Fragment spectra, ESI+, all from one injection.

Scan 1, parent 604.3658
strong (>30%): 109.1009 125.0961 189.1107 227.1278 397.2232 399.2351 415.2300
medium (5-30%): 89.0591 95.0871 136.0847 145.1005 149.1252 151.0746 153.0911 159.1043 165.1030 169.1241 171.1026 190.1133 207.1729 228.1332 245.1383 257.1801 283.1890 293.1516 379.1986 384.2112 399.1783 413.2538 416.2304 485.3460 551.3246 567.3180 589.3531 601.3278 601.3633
Ion formula C30H54NO11+; adduct and structure open. This scan alone may not settle the call. Retention 336 s.

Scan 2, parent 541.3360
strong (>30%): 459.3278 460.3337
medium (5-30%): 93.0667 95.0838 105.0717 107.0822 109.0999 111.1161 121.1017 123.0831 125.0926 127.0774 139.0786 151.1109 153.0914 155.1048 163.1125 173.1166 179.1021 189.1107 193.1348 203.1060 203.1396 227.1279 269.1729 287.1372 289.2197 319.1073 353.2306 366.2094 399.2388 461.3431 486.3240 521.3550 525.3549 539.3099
By mass alone: 163.1125 C11H15O+, 121.1017 C9H13+, 111.1161 C8H15+. Retention 331 s.

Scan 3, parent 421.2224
strong (>30%): 341.2645 [C18H38NaO4+]
medium (5-30%): 109.0672 139.9703 143.0836 163.1062 184.0698 193.0742 193.1580 [C13H21O+] 201.1491 [C11H21O3+] 213.1167 217.0712 218.0729 221.1865 [C13H26NaO+] 231.1015 231.1378 [C15H19O2+] 261.0454 263.1901 269.0374 289.0910 307.1441 321.2274 [C16H33O6+] 342.2743 343.2762 365.1507
weak (<5%): 219.1264 405.1624
Tentative composition C18H38NaO7S+. Confidence 0.56. Retention 342 s.
Structure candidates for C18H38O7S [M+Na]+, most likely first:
  0.39 2-[2-(2-dodecoxyethoxy)ethoxy]ethyl hydrogen sulfate, CCCCCCCCCCCCOCCOCCOCCOS(=O)(=O)O
  0.61 not listed

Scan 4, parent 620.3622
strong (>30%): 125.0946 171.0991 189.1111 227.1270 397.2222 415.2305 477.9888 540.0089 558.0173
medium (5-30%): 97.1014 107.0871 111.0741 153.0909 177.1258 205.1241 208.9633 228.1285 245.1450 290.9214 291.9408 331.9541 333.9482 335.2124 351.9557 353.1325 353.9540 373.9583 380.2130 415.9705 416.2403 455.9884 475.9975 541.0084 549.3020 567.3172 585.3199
Ion formula C30H54NO12+; adduct and structure open. Retention 315 s.

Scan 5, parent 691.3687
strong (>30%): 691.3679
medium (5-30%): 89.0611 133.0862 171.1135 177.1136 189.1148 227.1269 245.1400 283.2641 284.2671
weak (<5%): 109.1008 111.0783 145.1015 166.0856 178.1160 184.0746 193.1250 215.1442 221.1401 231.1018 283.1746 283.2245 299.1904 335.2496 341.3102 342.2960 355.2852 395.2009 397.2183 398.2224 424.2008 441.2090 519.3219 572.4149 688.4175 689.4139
Tentative composition C35H56NaO12+. This scan alone may not settle the call. Retention 411 s.

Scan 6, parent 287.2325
strong (>30%): 184.1689 [C11H22NO+]
medium (5-30%): 107.0530 127.0939 127.1111 [C8H15O+] 153.1253 175.0389 185.1694
weak (<5%): 128.1193 156.1365 186.9698 187.0328
Likely formula C15H30N2O3 ([M+H]+, ion C15H31N2O3+). This scan alone may not settle the call. Confidence 0.79. Retention 195 s.
Structure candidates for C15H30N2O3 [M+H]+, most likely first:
  0.39 carboxymethyl-dimethyl-[3-(octanoylamino)propyl]azanium, CCCCCCCC(=O)NCCC[N+](C)(C)CC(=O)[O-]
  0.61 not listed

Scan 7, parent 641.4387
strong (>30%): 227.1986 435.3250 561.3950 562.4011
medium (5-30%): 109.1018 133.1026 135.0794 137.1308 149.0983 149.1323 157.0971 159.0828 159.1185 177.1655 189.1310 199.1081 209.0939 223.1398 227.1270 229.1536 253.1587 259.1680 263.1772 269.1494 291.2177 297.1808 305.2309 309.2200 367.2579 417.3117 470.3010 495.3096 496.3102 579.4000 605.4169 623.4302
Neutral losses: H2O to 623.4302, 2 H2O to 605.4169. By mass alone: 149.1323 C11H17+, 109.1018 C8H13+. Retention 358 s.

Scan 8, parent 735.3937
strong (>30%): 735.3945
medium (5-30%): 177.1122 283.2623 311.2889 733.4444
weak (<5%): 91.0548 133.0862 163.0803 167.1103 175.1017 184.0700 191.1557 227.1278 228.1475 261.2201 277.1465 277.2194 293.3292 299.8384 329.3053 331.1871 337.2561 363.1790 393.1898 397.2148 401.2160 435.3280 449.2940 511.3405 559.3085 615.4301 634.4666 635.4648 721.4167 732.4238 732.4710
By mass alone: 91.0548 C7H7+. Retention 412 s.

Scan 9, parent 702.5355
strong (>30%): 133.0850 177.1123 283.2635 [C18H35O2+]
medium (5-30%): 87.0443 [C4H7O2+] 89.0587 97.0983 134.0912 141.0922 144.0789 211.0926 213.1144 [C14H15NO+•] 221.1353 227.1261 233.0798 [C13H13O4+] 239.1540 252.2034 277.2105 283.1787 [C15H25NO4+•] 284.2668 293.2096 [C18H29O3+] 311.2934 [C20H39O2+] 333.1865 339.2544 [C20H35O4+] 340.2616 348.2558 355.2788 371.2433 [C20H35O6+] 377.2151 [C18H33O8+] 421.2462 435.3265 463.2682 499.3167 603.4423 633.4608 634.4447 699.3851
Tentative composition C35H76NO12+. Confidence 0.58. Retention 411 s.
Structure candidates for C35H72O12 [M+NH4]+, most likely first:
  0.15 CCCCCCCCCCCCCOCCOCCOCCOCCOCCOCCOCCOCCOCCOCCOCCO
  0.04 CC(C)CCCCCCCCCCOCCOCCOCCOCCOCCOCCOCCOCCOCCOCCOCCO
  0.81 not listed

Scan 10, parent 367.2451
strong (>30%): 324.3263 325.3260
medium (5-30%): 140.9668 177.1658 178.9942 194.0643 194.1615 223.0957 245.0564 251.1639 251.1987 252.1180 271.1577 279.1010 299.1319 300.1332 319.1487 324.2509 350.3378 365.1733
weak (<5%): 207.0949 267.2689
Ion formula C19H36NaO5+; adduct and structure open. Another ion of the same compound would help confirm this. Some main peaks are unassigned, so the spectrum may be mixed. Retention 416 s.

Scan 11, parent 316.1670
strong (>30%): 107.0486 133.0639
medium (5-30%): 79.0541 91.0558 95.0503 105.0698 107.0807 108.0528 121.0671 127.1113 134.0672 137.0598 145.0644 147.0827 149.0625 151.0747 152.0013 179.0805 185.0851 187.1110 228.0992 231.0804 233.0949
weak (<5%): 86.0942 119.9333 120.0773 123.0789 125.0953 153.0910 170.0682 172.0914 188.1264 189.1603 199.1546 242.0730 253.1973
By mass alone: 107.0807 C3H11N2O2+, 105.0698 C8H9+, 79.0541 C6H7+. Retention 190 s.

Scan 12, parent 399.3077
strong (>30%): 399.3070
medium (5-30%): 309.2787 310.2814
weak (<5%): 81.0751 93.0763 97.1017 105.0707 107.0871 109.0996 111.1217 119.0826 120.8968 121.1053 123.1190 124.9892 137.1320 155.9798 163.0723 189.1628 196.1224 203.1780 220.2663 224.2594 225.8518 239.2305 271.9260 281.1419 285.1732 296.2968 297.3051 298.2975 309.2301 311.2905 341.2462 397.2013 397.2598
By mass alone: 105.0707 C8H9+, 97.1017 C7H13+. Retention 404 s.

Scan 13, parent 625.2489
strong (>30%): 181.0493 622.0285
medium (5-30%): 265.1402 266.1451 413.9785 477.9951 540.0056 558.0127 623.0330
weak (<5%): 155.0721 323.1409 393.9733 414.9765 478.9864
Tentative composition C30H41O14+. Some main peaks are unassigned, so the spectrum may be mixed. Retention 201 s.

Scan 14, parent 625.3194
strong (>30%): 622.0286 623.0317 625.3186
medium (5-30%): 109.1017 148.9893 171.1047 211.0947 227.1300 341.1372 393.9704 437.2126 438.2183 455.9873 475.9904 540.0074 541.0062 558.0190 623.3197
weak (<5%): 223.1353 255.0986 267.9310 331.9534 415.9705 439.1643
Tentative composition C30H50NaO12+. This scan alone may not settle the call. Some main peaks are unassigned, so the spectrum may be mixed. Retention 314 s.

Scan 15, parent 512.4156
strong (>30%): 89.0597 [C4H9O2+] 133.0860
medium (5-30%): 87.0420 89.0388 [C7H5+] 97.0625 97.1027 99.1176 [C7H15+] 109.1036 111.1169 [C8H15+] 121.1138 131.0734 134.0918 135.1060 147.1201 151.1127 [C10H15O+] 175.1015 177.1122 178.1124 179.1089 179.1432 [C12H19O+] 189.1261 191.1102 195.1198 201.1613 213.0818 213.1258 227.1290 [C12H19O4+] 257.2450 283.1753 [C12H27O7+] 283.2582 327.2081 333.2193 407.1686 451.3625 [C24H51O7+] 495.3857 496.3853 [C25H54NO8+]
Tentative composition C26H58NO8+. Confidence 0.80. Retention 394 s.
Structure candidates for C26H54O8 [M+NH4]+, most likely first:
  0.39 Dodecylheptaglycol, CCCCCCCCCCCCOCCOCCOCCOCCOCCOCCOCCO
  0.61 not listed

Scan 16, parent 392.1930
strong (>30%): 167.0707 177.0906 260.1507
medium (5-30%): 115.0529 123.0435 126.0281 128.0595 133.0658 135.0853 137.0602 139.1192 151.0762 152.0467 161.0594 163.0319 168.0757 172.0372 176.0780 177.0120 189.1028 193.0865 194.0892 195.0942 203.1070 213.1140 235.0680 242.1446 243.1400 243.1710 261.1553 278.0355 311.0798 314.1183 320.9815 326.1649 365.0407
Neutral losses: C5H8O4 to 260.1507. By mass alone: 151.0762 C9H11O2+. Retention 177 s.

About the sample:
Organism: Homo sapiens
Instrument: maXis
Extract: methanol 100%
Treatment: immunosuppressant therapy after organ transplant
Time: clinic visit
Clinical group: transplant recipients, chronic illness
Method: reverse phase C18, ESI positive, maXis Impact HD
Material: hand skin swab
Side: Left
Dataset: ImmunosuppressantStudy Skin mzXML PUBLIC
